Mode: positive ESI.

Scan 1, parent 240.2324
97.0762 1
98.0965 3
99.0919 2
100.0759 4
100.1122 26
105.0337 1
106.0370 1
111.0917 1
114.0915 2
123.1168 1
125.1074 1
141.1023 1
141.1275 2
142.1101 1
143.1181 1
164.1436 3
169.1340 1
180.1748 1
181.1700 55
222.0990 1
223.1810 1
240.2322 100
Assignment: Best ion formula, uncertain: C15H30NO+. Retention time: 5075 s.

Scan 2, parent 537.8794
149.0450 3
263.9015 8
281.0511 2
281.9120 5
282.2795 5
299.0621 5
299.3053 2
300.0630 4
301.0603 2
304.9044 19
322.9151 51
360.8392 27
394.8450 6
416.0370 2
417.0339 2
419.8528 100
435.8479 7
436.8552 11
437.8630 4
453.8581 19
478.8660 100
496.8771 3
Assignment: Reads as inorganic or metal-containing ion. Estimated probability 0.80. Retention time: 5078 s.

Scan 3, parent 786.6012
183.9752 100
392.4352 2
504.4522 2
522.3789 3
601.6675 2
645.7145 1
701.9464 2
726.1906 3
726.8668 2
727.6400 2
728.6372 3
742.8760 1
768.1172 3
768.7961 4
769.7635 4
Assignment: Best ion formula, uncertain: C44H85NO8P+. Retention time: 5079 s.

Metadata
Species: Homo sapiens
MS platform: LTQ Orbitrap Velos
Time: 36 h
Method: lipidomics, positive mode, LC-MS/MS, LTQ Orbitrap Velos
Treatment: mock infection
Material: primary human airway epithelial cells
Extract: MPLEx chloroform/methanol, lipid phase
Title: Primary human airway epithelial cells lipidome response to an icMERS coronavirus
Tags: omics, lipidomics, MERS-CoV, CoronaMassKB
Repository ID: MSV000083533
